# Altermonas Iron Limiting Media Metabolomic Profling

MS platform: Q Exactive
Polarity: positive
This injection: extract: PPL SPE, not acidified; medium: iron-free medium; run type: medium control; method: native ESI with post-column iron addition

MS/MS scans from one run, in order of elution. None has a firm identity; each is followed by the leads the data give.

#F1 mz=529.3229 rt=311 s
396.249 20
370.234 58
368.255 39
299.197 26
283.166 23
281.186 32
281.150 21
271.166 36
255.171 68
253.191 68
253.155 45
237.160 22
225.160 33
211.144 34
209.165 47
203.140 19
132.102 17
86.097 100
Small ions: 132.102 C6H14NO2+, 86.097 C5H12N+. Often a marker: 86.097 (leucine or isoleucine immonium); isomers are possible. No formula scored well. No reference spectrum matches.

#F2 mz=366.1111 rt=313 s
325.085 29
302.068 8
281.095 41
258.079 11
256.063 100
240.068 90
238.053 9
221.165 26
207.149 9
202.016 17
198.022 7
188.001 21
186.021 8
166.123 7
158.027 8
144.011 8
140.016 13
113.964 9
Likely iron adduct ion: FeC17H26O5+.

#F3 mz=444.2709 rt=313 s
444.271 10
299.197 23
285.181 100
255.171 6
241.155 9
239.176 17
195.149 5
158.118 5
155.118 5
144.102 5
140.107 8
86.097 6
Ion C21H38N3O7+, likely [M+H]+ of C21H37N3O7; structure open.
Peak formulas, by exact mass: 444.271 precursor; 299.197 C15H27N2O4+; 285.181 C14H25N2O4+; 255.171 C13H23N2O3+; 241.155 C12H21N2O3+; 239.176 C13H23N2O2+; 195.149 C11H19N2O+; 158.118 C8H16NO2+; 155.118 C8H15N2O+; 144.102 C7H14NO2+; 140.107 C8H14NO+; 86.097 C5H12N+

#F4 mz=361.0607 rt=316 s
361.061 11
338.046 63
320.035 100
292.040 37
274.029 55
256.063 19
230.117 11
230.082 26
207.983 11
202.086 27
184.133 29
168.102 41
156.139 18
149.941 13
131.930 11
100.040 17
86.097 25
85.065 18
Small ions: 156.139 C9H18NO+, 100.040 C4H6NO2+, 86.097 C5H12N+, 85.065 C5H9O+. No formula scored well. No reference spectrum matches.

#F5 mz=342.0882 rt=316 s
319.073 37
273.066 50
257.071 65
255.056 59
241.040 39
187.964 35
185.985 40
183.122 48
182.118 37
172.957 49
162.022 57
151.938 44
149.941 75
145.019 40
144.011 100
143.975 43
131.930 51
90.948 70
Likely iron adduct ion: FeC13H22N2O5+.

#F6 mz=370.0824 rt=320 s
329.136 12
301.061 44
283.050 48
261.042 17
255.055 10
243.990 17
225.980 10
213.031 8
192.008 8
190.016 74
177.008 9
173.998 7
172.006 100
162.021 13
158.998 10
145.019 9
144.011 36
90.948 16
Likely iron adduct ion: FeC14H22N2O6+.

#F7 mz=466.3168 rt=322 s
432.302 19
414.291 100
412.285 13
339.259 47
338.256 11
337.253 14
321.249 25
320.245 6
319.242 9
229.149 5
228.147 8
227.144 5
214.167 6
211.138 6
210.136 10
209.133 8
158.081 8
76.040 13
Ion formula C26H44NO6+; adduct and structure open.

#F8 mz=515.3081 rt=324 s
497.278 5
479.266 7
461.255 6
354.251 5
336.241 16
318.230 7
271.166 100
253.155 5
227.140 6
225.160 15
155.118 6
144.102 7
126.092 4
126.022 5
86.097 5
Small ions: 155.118 C8H15N2O+, 144.102 C7H14NO2+, 86.097 C5H12N+. No formula scored well. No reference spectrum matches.

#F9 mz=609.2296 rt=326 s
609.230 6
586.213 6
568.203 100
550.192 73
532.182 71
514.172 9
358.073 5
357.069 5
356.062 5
Formula candidates: C28H37N2O13+ (83% of fragment height); C39H34N2O3P+ (92% of fragment height). The first would be C28H36N2O13 as [M+H]+. If C28H37N2O13+: peaks explained: 568.203 C26H34NO13+, 550.192 C26H32NO12+, 532.182 C26H30NO11+, 514.172 C26H28NO10+, 356.062 C14H14NO10+. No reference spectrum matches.

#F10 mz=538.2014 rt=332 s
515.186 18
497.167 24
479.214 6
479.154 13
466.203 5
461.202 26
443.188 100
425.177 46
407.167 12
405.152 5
Formula candidates: C27H35Cl2FN3O3+ (84% of fragment height). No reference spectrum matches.

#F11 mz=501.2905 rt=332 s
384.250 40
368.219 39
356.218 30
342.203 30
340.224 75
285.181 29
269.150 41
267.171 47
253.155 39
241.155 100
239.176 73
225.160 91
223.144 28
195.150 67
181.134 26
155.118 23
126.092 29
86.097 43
Small ions: 155.118 C8H15N2O+, 126.092 C7H12NO+, 86.097 C5H12N+. Often a marker: 86.097 (leucine or isoleucine immonium); isomers are possible. No formula scored well. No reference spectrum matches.

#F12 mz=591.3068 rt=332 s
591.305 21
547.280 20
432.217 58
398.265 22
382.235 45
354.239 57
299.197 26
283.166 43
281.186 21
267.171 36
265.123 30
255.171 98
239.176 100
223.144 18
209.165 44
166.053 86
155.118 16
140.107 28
Small ions: 155.118 C8H15N2O+, 140.107 C8H14NO+. Formula candidates: C34H43N2O7+ (96% of fragment height). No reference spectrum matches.

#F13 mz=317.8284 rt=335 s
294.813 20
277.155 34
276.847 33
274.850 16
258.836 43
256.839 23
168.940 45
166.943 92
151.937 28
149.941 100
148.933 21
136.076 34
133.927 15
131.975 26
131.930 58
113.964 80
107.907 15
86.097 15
Likely inorganic or metal-containing ion.

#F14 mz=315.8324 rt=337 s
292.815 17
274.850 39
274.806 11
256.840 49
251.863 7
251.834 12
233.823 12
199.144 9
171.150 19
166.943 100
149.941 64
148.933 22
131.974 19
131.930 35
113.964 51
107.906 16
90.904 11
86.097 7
Likely inorganic or metal-containing ion.

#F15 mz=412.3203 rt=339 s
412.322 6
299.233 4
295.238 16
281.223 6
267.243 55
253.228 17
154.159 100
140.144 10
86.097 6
Small ions: 154.159 C10H20N+, 140.144 C9H18N+, 86.097 C5H12N+. No formula scored well. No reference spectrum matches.
